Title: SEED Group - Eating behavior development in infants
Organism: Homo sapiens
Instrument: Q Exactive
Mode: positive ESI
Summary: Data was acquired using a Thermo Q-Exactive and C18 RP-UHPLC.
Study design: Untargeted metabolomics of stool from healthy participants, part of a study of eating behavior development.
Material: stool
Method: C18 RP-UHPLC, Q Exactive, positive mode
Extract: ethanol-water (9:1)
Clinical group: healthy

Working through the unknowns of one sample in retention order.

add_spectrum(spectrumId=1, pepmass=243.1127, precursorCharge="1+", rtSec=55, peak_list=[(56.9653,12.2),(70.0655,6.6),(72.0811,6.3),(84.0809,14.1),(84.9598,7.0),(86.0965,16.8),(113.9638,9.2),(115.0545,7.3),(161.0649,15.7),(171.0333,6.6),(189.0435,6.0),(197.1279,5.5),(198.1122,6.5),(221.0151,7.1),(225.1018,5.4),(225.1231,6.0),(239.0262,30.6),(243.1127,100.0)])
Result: Best ion formula, uncertain: C14H15N2O2+. This ion alone may not settle the call.

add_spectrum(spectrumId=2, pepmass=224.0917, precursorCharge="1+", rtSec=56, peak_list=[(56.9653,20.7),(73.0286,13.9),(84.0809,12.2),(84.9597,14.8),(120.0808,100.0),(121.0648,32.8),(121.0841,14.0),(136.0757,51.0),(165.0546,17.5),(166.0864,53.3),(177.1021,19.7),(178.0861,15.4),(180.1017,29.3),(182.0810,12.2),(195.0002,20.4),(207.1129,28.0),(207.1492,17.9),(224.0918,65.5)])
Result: Likely formula C11H13NO4 ([M+H]+, ion C11H14NO4+). Likely class: Carboxylic acids and derivatives.
Assigned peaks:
- 73.0286: C3H5O2+
- 84.0809: C5H10N+
- 120.0808: C8H10N+
- 121.0648: C8H9O+
- 136.0757: C8H10NO+
- 165.0546: C9H9O3+
- 166.0864: C9H12NO2+
- 178.0861: C10H12NO2+
- 180.1017: C10H14NO2+
- 182.0810: C9H12NO3+
- 224.0918: C11H14NO4+ precursor
Chance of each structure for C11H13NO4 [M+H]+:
- 2-[(2-hydroxyacetyl)amino]-3-phenylpropanoic acid, O=C(CO)NC(Cc1ccccc1)C(=O)O 0.31
- none of these 0.69

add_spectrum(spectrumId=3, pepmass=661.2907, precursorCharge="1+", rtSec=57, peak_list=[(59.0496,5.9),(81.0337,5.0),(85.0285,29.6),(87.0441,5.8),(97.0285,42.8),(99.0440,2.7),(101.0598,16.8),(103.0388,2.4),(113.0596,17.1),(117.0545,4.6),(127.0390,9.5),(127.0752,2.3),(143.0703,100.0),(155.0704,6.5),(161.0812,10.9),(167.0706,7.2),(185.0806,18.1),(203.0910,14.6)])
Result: Best ion formula, uncertain: C27H49O18+.
Assigned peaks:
- 59.0496: C3H7O+
- 81.0337: C5H5O+
- 85.0285: C4H5O2+
- 87.0441: C4H7O2+
- 97.0285: C5H5O2+
- 101.0598: C5H9O2+
- 113.0596: C6H9O2+
- 117.0545: C5H9O3+
- 127.0390: C6H7O3+
- 143.0703: C7H11O3+
- 155.0704: C8H11O3+
- 161.0812: C7H13O4+
- 167.0706: C9H11O3+
- 185.0806: C9H13O4+
- 203.0910: C9H15O5+

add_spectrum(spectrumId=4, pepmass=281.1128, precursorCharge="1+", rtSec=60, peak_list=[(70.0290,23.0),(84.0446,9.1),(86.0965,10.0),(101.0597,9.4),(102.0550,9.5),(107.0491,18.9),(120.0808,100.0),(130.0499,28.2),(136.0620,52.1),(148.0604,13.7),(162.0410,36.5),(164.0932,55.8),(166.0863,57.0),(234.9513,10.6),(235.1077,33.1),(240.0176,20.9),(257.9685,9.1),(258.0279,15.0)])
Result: [M+H]+ of C13H16N2O5; a weak lead is Asp-Phe, NC(CC(=O)O)C(=O)NC(Cc1ccccc1)C(=O)O or something close to it. Likely class: Carboxylic acids and derivatives.
Assigned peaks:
- 70.0290: C3H4NO+
- 84.0446: C4H6NO+
- 86.0965: C5H12N+
- 101.0597: C5H9O2+
- 102.0550: C4H8NO2+
- 107.0491: C7H7O+
- 120.0808: C8H10N+
- 130.0499: C5H8NO3+
- 148.0604: C5H10NO4+
- 166.0863: C9H12NO2+
- 235.1077: C12H15N2O3+
Chance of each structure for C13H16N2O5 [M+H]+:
- Asp-Phe, NC(CC(=O)O)C(=O)NC(Cc1ccccc1)C(=O)O 0.58
- H-phe-asp-oh, NC(Cc1ccccc1)C(=O)NC(CC(=O)O)C(=O)O 0.11
- beta-aspartyl-phenylalanine, NC(CC(=O)NC(Cc1ccccc1)C(=O)O)C(=O)O 0.05
- none of these 0.26

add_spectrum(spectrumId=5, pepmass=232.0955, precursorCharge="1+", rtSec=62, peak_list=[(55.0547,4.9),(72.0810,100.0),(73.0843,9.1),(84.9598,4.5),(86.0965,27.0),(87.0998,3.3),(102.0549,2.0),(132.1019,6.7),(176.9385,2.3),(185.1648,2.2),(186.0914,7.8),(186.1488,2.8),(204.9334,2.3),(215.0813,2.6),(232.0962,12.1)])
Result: Best ion formula, uncertain: C11H15NNaO3+. This ion alone may not settle the call.
Assigned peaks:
- 55.0547: C4H7+
- 72.0810: C4H10N+
- 86.0965: C5H12N+
- 232.0962: C11H15NNaO3+ precursor

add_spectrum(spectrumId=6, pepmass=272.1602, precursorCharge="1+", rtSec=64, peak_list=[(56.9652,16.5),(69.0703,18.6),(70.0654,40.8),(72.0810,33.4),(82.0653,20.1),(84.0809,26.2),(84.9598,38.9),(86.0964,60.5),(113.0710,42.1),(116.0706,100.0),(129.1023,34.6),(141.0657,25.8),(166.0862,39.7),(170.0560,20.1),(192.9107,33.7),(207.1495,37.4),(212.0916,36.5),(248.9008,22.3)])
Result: Best ion formula, uncertain: C12H22N3O4+. Likely class: Carboxylic acids and derivatives.
Assigned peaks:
- 69.0703: C5H9+
- 70.0654: C4H8N+
- 72.0810: C4H10N+
- 82.0653: C5H8N+
- 84.0809: C5H10N+
- 86.0964: C5H12N+
- 113.0710: C5H9N2O+
- 116.0706: C5H10NO2+
- 129.1023: C6H13N2O+
- 141.0657: C6H9N2O2+
- 166.0862: C9H12NO2+
- 170.0560: C6H8N3O3+
- 212.0916: C10H14NO4+
Chance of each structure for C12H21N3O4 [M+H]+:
- Gly-Val-Pro, CC(C)C(NC(=O)CN)C(=O)N1CCCC1C(=O)O 0.14
- Val-Gly-Pro, CC(C)C(N)C(=O)NCC(=O)N1CCCC1C(=O)O 0.09
- none of these 0.77

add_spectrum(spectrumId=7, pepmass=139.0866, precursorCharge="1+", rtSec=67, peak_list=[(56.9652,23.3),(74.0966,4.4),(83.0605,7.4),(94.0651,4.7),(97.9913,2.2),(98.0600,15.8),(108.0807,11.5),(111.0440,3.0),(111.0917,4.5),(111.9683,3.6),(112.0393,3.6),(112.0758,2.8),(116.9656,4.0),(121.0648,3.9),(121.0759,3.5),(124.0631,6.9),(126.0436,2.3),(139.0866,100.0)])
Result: Composition C7H11N2O+; not identified further.

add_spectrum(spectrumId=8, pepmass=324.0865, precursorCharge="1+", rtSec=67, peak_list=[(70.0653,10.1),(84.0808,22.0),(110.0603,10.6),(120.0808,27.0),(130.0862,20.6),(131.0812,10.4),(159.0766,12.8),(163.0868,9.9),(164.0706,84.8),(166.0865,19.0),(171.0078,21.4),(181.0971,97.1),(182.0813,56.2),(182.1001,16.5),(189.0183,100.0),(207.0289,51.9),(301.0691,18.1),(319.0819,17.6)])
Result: Small ions: 159.0766 C6H11N2O3+, 131.0812 C5H11N2O2+, 130.0862 C6H12NO2+, 120.0808 C8H10N+, 110.0603 C6H8NO+, 84.0808 C5H10N+, 70.0653 C4H8N+. Commonly read as 120.0808 (phenylalanine immonium), 84.0808 (lysine or pipecolate immonium), though other structures fit. Formula: undetermined. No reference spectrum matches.

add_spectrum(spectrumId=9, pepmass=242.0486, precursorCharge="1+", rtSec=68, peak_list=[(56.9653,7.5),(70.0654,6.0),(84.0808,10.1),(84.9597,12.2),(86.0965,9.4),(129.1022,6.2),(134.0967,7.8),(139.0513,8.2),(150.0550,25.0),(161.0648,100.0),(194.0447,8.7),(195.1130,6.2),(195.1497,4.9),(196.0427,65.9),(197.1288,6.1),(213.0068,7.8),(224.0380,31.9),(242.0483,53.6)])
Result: Mass differences fit H2O to 224.0380, CH2O2 to 196.0427. Small ions: 134.0967 C9H12N+, 84.0808 C5H10N+, 70.0654 C4H8N+. Formula: undetermined. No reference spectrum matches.

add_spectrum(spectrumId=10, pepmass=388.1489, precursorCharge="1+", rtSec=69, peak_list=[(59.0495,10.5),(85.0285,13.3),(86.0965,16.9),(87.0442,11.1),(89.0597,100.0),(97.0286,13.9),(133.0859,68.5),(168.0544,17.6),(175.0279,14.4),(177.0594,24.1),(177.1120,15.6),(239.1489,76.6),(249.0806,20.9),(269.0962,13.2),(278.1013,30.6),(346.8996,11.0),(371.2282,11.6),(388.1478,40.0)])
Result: Small ions: 97.0286 C5H5O2+, 89.0597 C4H9O2+, 87.0442 C4H7O2+, 86.0965 C5H12N+, 85.0285 C4H5O2+, 59.0495 C3H7O+. Commonly read as 89.0597 (polyethylene glycol unit), 86.0965 (leucine or isoleucine immonium), though other structures fit. Formula: undetermined. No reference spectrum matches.

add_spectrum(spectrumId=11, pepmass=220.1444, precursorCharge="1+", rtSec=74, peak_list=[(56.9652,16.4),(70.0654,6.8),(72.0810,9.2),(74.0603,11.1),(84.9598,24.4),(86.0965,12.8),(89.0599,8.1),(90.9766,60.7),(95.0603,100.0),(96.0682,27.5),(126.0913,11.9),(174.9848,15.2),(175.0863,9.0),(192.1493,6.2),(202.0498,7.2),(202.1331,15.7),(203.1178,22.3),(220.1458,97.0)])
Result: Mass differences fit NH3 to 203.1178, H2O to 202.1331. Small ions: 126.0913 C7H12NO+, 95.0603 C5H7N2+, 86.0965 C5H12N+, 74.0603 C3H8NO+, 72.0810 C4H10N+, 70.0654 C4H8N+. Formula: undetermined. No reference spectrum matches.

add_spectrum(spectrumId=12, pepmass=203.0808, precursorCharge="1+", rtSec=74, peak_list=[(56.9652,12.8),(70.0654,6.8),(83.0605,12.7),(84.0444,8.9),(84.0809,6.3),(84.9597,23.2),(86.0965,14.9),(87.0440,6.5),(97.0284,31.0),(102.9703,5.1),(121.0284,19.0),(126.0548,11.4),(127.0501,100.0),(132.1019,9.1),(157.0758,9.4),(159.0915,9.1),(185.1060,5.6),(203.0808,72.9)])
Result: Candidate ion formulas, none certain: C11H11N2O2+ (66% of fragment height). Under C11H11N2O2+: fragments: 159.0915 C10H11N2+, 157.0758 C10H9N2+, 127.0501 C5H7N2O2+, 126.0548 C6H8NO2+, 121.0284 C7H5O2+, 97.0284 C5H5O2+, 87.0440 C4H7O2+, 84.0444 C4H6NO+, 83.0605 C4H7N2+. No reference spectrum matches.

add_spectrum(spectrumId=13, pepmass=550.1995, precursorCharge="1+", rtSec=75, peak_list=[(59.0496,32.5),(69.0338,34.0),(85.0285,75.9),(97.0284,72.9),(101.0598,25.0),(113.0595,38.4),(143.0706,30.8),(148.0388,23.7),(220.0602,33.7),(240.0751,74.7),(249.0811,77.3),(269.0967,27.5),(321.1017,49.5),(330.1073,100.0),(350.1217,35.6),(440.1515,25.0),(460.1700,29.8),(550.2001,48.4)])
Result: Small ions: 143.0706 C7H11O3+, 101.0598 C5H9O2+, 97.0284 C5H5O2+, 85.0285 C4H5O2+, 69.0338 C4H5O+, 59.0496 C3H7O+. Formula: undetermined. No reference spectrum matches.

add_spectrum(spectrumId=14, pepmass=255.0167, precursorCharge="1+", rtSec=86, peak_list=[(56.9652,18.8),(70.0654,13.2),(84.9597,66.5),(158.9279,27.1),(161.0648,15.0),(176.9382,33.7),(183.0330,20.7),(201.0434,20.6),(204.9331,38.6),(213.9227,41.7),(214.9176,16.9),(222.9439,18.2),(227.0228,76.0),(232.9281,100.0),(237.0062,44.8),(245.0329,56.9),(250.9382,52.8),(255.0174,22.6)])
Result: Likely calcium adduct ion: CaC6H14NO5Cl+.

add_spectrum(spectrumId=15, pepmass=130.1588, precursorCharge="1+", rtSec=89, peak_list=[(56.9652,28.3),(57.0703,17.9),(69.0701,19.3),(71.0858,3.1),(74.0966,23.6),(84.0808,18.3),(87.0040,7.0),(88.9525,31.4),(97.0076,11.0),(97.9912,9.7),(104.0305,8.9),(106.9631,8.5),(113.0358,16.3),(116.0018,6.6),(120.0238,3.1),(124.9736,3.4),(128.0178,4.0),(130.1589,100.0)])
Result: Composition C8H20N+; not identified further.
